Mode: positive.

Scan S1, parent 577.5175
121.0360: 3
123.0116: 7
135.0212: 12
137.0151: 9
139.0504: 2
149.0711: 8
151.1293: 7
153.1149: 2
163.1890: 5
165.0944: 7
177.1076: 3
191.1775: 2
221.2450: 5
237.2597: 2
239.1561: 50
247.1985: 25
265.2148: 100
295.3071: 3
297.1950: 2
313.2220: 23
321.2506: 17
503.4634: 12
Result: Best ion formula, uncertain: C37H69O4+. A better scan would help confirm this. RT = 23.2 min

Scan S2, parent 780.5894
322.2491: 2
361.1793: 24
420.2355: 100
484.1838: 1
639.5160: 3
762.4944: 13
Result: Best ion formula, uncertain: C45H83NO7P+. A better scan would help confirm this. RT = 23.0 min

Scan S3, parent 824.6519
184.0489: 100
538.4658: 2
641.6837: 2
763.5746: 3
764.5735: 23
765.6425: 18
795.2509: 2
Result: Likely formula C48H92NO8P ([M+H-H2O]+, ion C48H91NO7P+). A better scan would help confirm this. RT = 22.9 min.
Annotated peaks: 764.5735 = C45H81O7P+•

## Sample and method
Acquired on: LTQ Velos ETD
Run type: pooled QC
Method: LC-MS/MS lipidomics positive mode
Data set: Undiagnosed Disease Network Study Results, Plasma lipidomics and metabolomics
